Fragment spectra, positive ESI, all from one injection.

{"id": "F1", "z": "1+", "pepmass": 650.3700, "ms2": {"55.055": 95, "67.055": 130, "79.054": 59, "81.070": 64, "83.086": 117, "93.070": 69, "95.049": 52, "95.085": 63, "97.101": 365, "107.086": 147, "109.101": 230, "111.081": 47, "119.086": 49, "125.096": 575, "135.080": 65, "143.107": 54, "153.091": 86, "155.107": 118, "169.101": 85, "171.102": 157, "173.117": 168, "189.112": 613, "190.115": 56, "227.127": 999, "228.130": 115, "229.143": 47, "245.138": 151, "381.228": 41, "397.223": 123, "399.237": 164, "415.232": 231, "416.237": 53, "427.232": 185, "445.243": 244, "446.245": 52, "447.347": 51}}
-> Ion formula probably C31H56NO13+. Eluted at 210 s.
Fragment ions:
- 447.347: C28H47O4+
- 445.243: C22H37O9+
- 427.232: C22H35O8+
- 415.232: C21H35O8+
- 399.237: C21H35O7+
- 397.223: C21H33O7+
- 381.228: C21H33O6+
- 245.138: C12H21O5+
- 229.143: C12H21O4+
- 227.127: C12H19O4+
- 189.112: C9H17O4+
- 173.117: C9H17O3+
- 171.102: C9H15O3+
- 169.101: C13H13+
- 155.107: C9H15O2+
- 153.091: C9H13O2+
- 143.107: C8H15O2+
- 135.080: C9H11O+
- 125.096: C8H13O+
- 119.086: C9H11+
- 111.081: C7H11O+
- 109.101: C8H13+
- 107.086: C8H11+
- 97.101: C7H13+
- 95.085: C7H11+
- 95.049: C6H7O+
- 93.070: C7H9+
- 83.086: C6H11+
- 81.070: C6H9+
- 79.054: C6H7+
- 67.055: C5H7+
- 55.055: C4H7+

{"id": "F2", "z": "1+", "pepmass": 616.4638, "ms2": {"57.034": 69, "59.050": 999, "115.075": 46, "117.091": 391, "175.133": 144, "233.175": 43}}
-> [M+NH4]+ of C30H62O11, probably PPG (10), CC(O)COC(C)COC(C)COC(C)COC(C)COC(C)COC(C)COC(C)COC(C)COC(C)CO. (p = 0.81). Eluted at 211 s.
Possible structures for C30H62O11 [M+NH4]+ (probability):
- PPG (10), CC(O)COC(C)COC(C)COC(C)COC(C)COC(C)COC(C)COC(C)COC(C)COC(C)CO, p=0.81
- CC(O)COC(C)COC(C)COC(C)COC(C)COCC(C)OCC(C)OCC(C)OCC(C)OCC(C)O, p=0.06
- something else, p=0.13
Fragment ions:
- 233.175: C12H25O4+
- 175.133: C9H19O3+
- 117.091: C6H13O2+
- 115.075: C6H11O2+
- 59.050: C3H7O+
- 57.034: C3H5O+

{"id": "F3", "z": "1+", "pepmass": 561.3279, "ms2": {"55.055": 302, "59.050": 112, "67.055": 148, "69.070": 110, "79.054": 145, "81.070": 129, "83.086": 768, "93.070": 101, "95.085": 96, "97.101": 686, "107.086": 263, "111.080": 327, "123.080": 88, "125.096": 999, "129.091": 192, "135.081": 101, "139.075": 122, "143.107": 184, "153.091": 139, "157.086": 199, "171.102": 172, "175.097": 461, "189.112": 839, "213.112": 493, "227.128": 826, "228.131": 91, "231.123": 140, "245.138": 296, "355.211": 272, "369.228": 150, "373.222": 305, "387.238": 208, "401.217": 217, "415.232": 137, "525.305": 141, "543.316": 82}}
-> Ion formula probably C28H49O11+. Eluted at 209 s.
Fragment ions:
- 543.316: C28H47O10+
- 525.305: C28H45O9+
- 415.232: C21H35O8+
- 401.217: C20H33O8+
- 387.238: C20H35O7+
- 373.222: C19H33O7+
- 369.228: C20H33O6+
- 355.211: C19H31O6+
- 245.138: C12H21O5+
- 231.123: C11H19O5+
- 227.128: C12H19O4+
- 213.112: C11H17O4+
- 189.112: C9H17O4+
- 175.097: C8H15O4+
- 171.102: C9H15O3+
- 157.086: C8H13O3+
- 153.091: C9H13O2+
- 143.107: C8H15O2+
- 139.075: C8H11O2+
- 135.081: C9H11O+
- 129.091: C7H13O2+
- 125.096: C8H13O+
- 123.080: C8H11O+
- 111.080: C7H11O+
- 107.086: C8H11+
- 97.101: C7H13+
- 95.085: C7H11+
- 93.070: C7H9+
- 83.086: C6H11+
- 81.070: C6H9+
- 79.054: C6H7+
- 69.070: C5H9+
- 67.055: C5H7+
- 59.050: C3H7O+
- 55.055: C4H7+

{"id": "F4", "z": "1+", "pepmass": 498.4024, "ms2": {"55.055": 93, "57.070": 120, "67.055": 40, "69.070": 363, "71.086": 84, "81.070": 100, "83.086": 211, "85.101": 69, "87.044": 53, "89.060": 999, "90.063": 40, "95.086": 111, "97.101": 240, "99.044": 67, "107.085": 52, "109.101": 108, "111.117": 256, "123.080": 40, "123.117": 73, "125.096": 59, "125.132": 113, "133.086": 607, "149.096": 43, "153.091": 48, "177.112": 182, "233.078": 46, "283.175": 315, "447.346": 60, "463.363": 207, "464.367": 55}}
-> Tentatively CCCCCCCCCCCOCCOCCOCCOCCOCCOCCOCCO or a related isomer (C25H52O8, [M+NH4]+). (p = 0.52). Eluted at 212 s.
Possible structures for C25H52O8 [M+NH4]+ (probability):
- CCCCCCCCCCCC(O)COCCOCCOCCOCCOCCOCCO (in silico), p=0.10
- CCCCCCCCCCCOCCOCCOCCOCCOCCOCCOCCO, p=0.04
- something else, p=0.86
Fragment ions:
- 463.363: C25H51O7+
- 283.175: C12H27O7+
- 177.112: C8H17O4+
- 153.091: C9H13O2+
- 149.096: C10H13O+
- 133.086: C6H13O3+
- 125.132: C9H17+
- 125.096: C8H13O+
- 123.117: C9H15+
- 123.080: C8H11O+
- 111.117: C8H15+
- 109.101: C8H13+
- 107.085: C8H11+
- 99.044: C5H7O2+
- 97.101: C7H13+
- 95.086: C7H11+
- 89.060: C4H9O2+
- 87.044: C4H7O2+
- 85.101: C6H13+
- 83.086: C6H11+
- 81.070: C6H9+
- 71.086: C5H11+
- 69.070: C5H9+
- 67.055: C5H7+
- 57.070: C4H9+
- 55.055: C4H7+

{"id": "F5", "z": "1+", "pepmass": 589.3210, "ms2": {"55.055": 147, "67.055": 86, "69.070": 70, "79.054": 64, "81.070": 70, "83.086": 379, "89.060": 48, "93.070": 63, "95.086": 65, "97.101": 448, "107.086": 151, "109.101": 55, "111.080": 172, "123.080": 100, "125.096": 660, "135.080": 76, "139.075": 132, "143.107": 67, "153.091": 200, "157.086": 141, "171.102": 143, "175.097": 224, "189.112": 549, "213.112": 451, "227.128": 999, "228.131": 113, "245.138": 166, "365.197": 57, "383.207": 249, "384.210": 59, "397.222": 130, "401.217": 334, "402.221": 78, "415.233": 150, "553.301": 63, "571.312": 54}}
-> Ion formula probably C29H49O12+. Eluted at 212 s.
Fragment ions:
- 571.312: C29H47O11+
- 553.301: C29H45O10+
- 415.233: C21H35O8+
- 401.217: C20H33O8+
- 397.222: C21H33O7+
- 383.207: C20H31O7+
- 365.197: C20H29O6+
- 245.138: C12H21O5+
- 227.128: C12H19O4+
- 213.112: C11H17O4+
- 189.112: C9H17O4+
- 175.097: C8H15O4+
- 171.102: C9H15O3+
- 157.086: C8H13O3+
- 153.091: C9H13O2+
- 143.107: C8H15O2+
- 139.075: C8H11O2+
- 135.080: C9H11O+
- 125.096: C8H13O+
- 123.080: C8H11O+
- 111.080: C7H11O+
- 109.101: C8H13+
- 107.086: C8H11+
- 97.101: C7H13+
- 95.086: C7H11+
- 93.070: C7H9+
- 89.060: C4H9O2+
- 83.086: C6H11+
- 81.070: C6H9+
- 79.054: C6H7+
- 69.070: C5H9+
- 67.055: C5H7+
- 55.055: C4H7+

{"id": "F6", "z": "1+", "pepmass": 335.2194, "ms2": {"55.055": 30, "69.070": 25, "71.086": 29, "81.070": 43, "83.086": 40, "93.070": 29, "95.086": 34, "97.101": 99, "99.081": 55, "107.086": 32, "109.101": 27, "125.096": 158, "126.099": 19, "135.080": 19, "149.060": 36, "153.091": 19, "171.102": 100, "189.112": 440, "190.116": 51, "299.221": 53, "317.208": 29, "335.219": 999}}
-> Ion formula probably C20H31O4+. This scan alone may not settle the call. (p = 0.73). Eluted at 212 s.
Fragment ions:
- 335.219: C20H31O4+ (precursor)
- 189.112: C9H17O4+
- 171.102: C9H15O3+
- 153.091: C9H13O2+
- 149.060: C9H9O2+
- 135.080: C9H11O+
- 125.096: C8H13O+
- 109.101: C8H13+
- 107.086: C8H11+
- 99.081: C6H11O+
- 97.101: C7H13+
- 95.086: C7H11+
- 93.070: C7H9+
- 83.086: C6H11+
- 81.070: C6H9+
- 71.086: C5H11+
- 69.070: C5H9+
- 55.055: C4H7+

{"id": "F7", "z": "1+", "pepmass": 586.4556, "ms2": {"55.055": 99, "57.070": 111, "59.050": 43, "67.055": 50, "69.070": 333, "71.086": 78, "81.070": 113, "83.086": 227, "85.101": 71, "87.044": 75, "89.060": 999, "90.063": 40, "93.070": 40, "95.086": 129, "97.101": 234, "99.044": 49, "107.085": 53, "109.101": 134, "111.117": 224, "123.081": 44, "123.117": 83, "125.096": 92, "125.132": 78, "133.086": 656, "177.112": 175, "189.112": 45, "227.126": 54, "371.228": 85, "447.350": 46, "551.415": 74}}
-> Tentatively CCCCCCCCCCCOCCOCCOCCOCCOCCOCCOCCOCCOCCO or a related isomer (C29H60O10, [M+NH4]+). This scan alone may not settle the call. (p = 0.52). Eluted at 211 s.
Possible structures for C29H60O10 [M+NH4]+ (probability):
- CCCCCCCCCCCC(O)COCCOCCOCCOCCOCCOCCOCCOCCO (in silico), p=0.09
- CCCCCCCCCCCOCCOCCOCCOCCOCCOCCOCCOCCOCCO, p=0.04
- something else, p=0.87
Fragment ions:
- 551.415: C29H59O9+
- 371.228: C16H35O9+
- 227.126: C12H19O4+
- 189.112: C9H17O4+
- 177.112: C8H17O4+
- 133.086: C6H13O3+
- 125.132: C9H17+
- 125.096: C8H13O+
- 123.117: C9H15+
- 123.081: C8H11O+
- 111.117: C8H15+
- 109.101: C8H13+
- 107.085: C8H11+
- 99.044: C5H7O2+
- 97.101: C7H13+
- 95.086: C7H11+
- 93.070: C7H9+
- 89.060: C4H9O2+
- 87.044: C4H7O2+
- 85.101: C6H13+
- 83.086: C6H11+
- 81.070: C6H9+
- 71.086: C5H11+
- 69.070: C5H9+
- 67.055: C5H7+
- 59.050: C3H7O+
- 57.070: C4H9+
- 55.055: C4H7+

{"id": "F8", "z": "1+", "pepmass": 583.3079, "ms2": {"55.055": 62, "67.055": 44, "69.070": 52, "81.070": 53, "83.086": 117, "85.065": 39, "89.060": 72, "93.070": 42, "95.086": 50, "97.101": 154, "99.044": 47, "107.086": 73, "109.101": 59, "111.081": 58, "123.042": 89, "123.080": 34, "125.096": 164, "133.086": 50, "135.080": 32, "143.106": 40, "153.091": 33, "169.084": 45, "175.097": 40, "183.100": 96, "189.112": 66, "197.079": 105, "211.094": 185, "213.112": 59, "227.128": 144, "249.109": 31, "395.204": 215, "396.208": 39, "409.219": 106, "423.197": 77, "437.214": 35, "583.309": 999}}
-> Ion formula probably C28H48NaO11+. (p = 0.57). Eluted at 209 s.
Fragment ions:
- 583.309: C28H48NaO11+ (precursor)
- 437.214: C21H34NaO8+
- 423.197: C20H32NaO8+
- 249.109: C12H18NaO4+
- 227.128: C12H19O4+
- 213.112: C11H17O4+
- 211.094: C9H16NaO4+
- 197.079: C8H14NaO4+
- 189.112: C9H17O4+
- 183.100: C8H16NaO3+
- 175.097: C8H15O4+
- 169.084: C7H14NaO3+
- 153.091: C9H13O2+
- 143.106: C8H15O2+
- 135.080: C9H11O+
- 133.086: C6H13O3+
- 125.096: C8H13O+
- 123.080: C8H11O+
- 123.042: C5H8NaO2+
- 111.081: C7H11O+
- 109.101: C8H13+
- 107.086: C8H11+
- 99.044: C5H7O2+
- 97.101: C7H13+
- 95.086: C7H11+
- 93.070: C7H9+
- 89.060: C4H9O2+
- 85.065: C5H9O+
- 83.086: C6H11+
- 81.070: C6H9+
- 69.070: C5H9+
- 67.055: C5H7+
- 55.055: C4H7+

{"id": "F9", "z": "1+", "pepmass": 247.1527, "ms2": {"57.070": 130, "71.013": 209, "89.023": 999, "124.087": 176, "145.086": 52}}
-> [M+H]+ of C12H22O5; best candidate, uncertain: dibutyl (s)-malate, CCCCOC(=O)CC(O)C(=O)OCCCC. Likely class: Hydroxy acids and derivatives. (p = 0.67). Eluted at 211 s.
Possible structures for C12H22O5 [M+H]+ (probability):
- dibutyl (s)-malate, CCCCOC(=O)CC(O)C(=O)OCCCC, p=0.67
- something else, p=0.33
Fragment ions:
- 145.086: C7H13O3+
- 89.023: C3H5O3+
- 71.013: C3H3O2+
- 57.070: C4H9+

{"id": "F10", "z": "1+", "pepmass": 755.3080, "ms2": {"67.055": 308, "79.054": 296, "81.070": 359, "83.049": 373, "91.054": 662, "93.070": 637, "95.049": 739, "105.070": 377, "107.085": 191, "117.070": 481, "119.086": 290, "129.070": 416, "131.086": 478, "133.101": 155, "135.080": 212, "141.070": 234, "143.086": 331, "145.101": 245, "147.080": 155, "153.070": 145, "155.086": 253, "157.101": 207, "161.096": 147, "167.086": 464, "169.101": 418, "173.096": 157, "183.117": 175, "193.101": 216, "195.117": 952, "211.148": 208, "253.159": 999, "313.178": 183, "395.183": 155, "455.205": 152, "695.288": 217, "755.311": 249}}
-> Ion formula probably C34H52NaO17+. Another ion of the same compound would help confirm this. (p = 0.73). Eluted at 210 s.
Fragment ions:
- 755.311: C34H52NaO17+ (precursor)
- 695.288: C32H48NaO15+
- 455.205: C24H32NaO7+
- 253.159: C18H21O+
- 211.148: C16H19+
- 195.117: C15H15+
- 193.101: C15H13+
- 183.117: C14H15+
- 173.096: C12H13O+
- 169.101: C13H13+
- 167.086: C13H11+
- 161.096: C11H13O+
- 157.101: C12H13+
- 155.086: C12H11+
- 153.070: C12H9+
- 147.080: C10H11O+
- 145.101: C11H13+
- 143.086: C11H11+
- 141.070: C11H9+
- 135.080: C9H11O+
- 133.101: C10H13+
- 131.086: C10H11+
- 129.070: C10H9+
- 119.086: C9H11+
- 117.070: C9H9+
- 107.085: C8H11+
- 105.070: C8H9+
- 95.049: C6H7O+
- 93.070: C7H9+
- 91.054: C7H7+
- 83.049: C5H7O+
- 81.070: C6H9+
- 79.054: C6H7+
- 67.055: C5H7+

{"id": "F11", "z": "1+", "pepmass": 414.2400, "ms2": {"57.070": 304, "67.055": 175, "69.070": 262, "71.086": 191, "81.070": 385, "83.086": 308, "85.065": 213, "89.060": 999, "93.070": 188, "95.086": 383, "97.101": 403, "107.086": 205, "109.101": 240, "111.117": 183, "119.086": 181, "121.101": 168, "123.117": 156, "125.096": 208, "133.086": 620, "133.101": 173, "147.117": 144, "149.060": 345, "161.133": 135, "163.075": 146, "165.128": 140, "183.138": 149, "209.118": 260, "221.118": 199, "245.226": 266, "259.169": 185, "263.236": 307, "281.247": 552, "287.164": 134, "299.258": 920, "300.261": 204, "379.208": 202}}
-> Small ions: 161.133 C12H17+, 147.117 C11H15+, 133.101 C10H13+, 123.117 C9H15+, 121.101 C9H13+, 119.086 C9H11+, 111.117 C8H15+, 109.101 C8H13+, 107.086 C8H11+, 97.101 C7H13+, 95.086 C7H11+, 93.070 C7H9+, 89.060 C4H9O2+, 83.086 C6H11+, 81.070 C6H9+, 71.086 C5H11+, 69.070 C5H9+, 67.055 C5H7+, 57.070 C4H9+. Possible markers: 89.060 (polyethylene glycol unit). Candidate ion formulas, none certain: C21H37NO5P+ (92% of fragment height). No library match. Eluted at 209 s.

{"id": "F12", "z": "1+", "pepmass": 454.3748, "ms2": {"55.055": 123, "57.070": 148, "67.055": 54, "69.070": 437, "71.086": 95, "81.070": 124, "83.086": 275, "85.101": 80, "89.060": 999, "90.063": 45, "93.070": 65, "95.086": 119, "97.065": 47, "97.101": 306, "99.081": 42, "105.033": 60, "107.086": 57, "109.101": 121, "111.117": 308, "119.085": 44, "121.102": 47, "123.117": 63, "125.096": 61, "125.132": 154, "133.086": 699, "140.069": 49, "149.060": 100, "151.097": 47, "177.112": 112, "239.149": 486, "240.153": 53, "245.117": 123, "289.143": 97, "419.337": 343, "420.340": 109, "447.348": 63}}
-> Likely formula C23H48O7 ([M+NH4]+, ion C23H52NO7+). (p = 0.84). Eluted at 212 s.
Fragment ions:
- 419.337: C23H47O6+
- 239.149: C10H23O6+
- 177.112: C8H17O4+
- 151.097: C6H15O4+
- 149.060: C9H9O2+
- 133.086: C6H13O3+
- 125.132: C9H17+
- 125.096: C8H13O+
- 123.117: C9H15+
- 121.102: C9H13+
- 119.085: C9H11+
- 111.117: C8H15+
- 109.101: C8H13+
- 107.086: C8H11+
- 105.033: C7H5O+
- 99.081: C6H11O+
- 97.101: C7H13+
- 97.065: C6H9O+
- 95.086: C7H11+
- 93.070: C7H9+
- 89.060: C4H9O2+
- 85.101: C6H13+
- 83.086: C6H11+
- 81.070: C6H9+
- 71.086: C5H11+
- 69.070: C5H9+
- 67.055: C5H7+
- 57.070: C4H9+
- 55.055: C4H7+

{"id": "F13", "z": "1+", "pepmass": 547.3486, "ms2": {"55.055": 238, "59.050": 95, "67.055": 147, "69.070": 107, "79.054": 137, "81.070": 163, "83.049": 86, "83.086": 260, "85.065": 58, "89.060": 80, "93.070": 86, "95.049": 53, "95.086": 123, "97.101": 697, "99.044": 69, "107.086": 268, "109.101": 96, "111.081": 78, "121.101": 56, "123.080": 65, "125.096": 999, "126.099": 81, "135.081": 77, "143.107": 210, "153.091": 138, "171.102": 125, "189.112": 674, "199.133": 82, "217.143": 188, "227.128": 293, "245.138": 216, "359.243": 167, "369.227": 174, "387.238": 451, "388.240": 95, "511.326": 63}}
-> Ion formula probably C28H51O10+. Another ion of the same compound would help confirm this. (p = 0.79). Eluted at 213 s.
Fragment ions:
- 511.326: C28H47O8+
- 387.238: C20H35O7+
- 369.227: C20H33O6+
- 359.243: C19H35O6+
- 245.138: C12H21O5+
- 227.128: C12H19O4+
- 217.143: C11H21O4+
- 199.133: C11H19O3+
- 189.112: C9H17O4+
- 171.102: C9H15O3+
- 153.091: C9H13O2+
- 143.107: C8H15O2+
- 135.081: C9H11O+
- 125.096: C8H13O+
- 123.080: C8H11O+
- 121.101: C9H13+
- 111.081: C7H11O+
- 109.101: C8H13+
- 107.086: C8H11+
- 99.044: C5H7O2+
- 97.101: C7H13+
- 95.086: C7H11+
- 95.049: C6H7O+
- 93.070: C7H9+
- 89.060: C4H9O2+
- 85.065: C5H9O+
- 83.086: C6H11+
- 83.049: C5H7O+
- 81.070: C6H9+
- 79.054: C6H7+
- 69.070: C5H9+
- 67.055: C5H7+
- 59.050: C3H7O+
- 55.055: C4H7+

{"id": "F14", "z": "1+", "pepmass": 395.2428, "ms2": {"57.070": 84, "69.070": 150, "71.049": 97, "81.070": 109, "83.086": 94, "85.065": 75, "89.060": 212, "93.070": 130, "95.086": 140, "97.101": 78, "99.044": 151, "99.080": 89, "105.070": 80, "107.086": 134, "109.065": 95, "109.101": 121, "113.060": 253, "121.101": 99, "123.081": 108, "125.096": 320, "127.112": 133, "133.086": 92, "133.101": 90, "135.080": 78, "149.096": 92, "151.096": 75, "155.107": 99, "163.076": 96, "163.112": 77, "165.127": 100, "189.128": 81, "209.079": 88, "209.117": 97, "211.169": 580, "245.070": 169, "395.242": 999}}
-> Ion formula probably C22H35O6+. This spectrum alone may not be enough to confirm it. (p = 0.61). Eluted at 212 s.
Fragment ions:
- 395.242: C22H35O6+ (precursor)
- 211.169: C13H23O2+
- 209.117: C12H17O3+
- 189.128: C13H17O+
- 165.127: C11H17O+
- 163.112: C11H15O+
- 163.076: C10H11O2+
- 155.107: C9H15O2+
- 151.096: C6H15O4+
- 149.096: C10H13O+
- 135.080: C9H11O+
- 133.101: C10H13+
- 127.112: C8H15O+
- 125.096: C8H13O+
- 123.081: C8H11O+
- 121.101: C9H13+
- 113.060: C6H9O2+
- 109.101: C8H13+
- 109.065: C7H9O+
- 107.086: C8H11+
- 105.070: C8H9+
- 99.080: C6H11O+
- 99.044: C5H7O2+
- 97.101: C7H13+
- 95.086: C7H11+
- 93.070: C7H9+
- 85.065: C5H9O+
- 83.086: C6H11+
- 81.070: C6H9+
- 71.049: C4H7O+
- 69.070: C5H9+
- 57.070: C4H9+

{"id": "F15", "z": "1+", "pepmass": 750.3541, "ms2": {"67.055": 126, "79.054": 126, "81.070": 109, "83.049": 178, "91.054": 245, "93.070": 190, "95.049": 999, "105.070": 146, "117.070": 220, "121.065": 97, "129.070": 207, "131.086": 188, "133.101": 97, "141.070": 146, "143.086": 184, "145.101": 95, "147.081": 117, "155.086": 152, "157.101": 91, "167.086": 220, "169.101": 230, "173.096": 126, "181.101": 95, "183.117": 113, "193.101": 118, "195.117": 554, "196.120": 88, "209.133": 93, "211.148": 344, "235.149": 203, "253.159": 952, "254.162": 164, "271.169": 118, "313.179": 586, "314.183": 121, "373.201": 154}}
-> Likely formula C34H52O17 ([M+NH4]+, ion C34H56NO17+). (p = 0.75). Eluted at 209 s.
Fragment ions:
- 373.201: C22H29O5+
- 313.179: C20H25O3+
- 271.169: C18H23O2+
- 253.159: C18H21O+
- 235.149: C18H19+
- 211.148: C16H19+
- 209.133: C16H17+
- 195.117: C15H15+
- 193.101: C15H13+
- 183.117: C14H15+
- 181.101: C14H13+
- 173.096: C12H13O+
- 169.101: C13H13+
- 167.086: C13H11+
- 157.101: C12H13+
- 155.086: C12H11+
- 147.081: C10H11O+
- 145.101: C11H13+
- 143.086: C11H11+
- 141.070: C11H9+
- 133.101: C10H13+
- 131.086: C10H11+
- 129.070: C10H9+
- 121.065: C8H9O+
- 117.070: C9H9+
- 105.070: C8H9+
- 95.049: C6H7O+
- 93.070: C7H9+
- 91.054: C7H7+
- 83.049: C5H7O+
- 81.070: C6H9+
- 79.054: C6H7+
- 67.055: C5H7+

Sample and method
Organism or sample type: Homo sapiens
Instrument: Q Exactive
Extract: ethanol-water (9:1)
Time: day 3
Material: feces
Method: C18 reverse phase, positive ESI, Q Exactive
Tags: SEED, untargeted metabolomics, fecal
Accession: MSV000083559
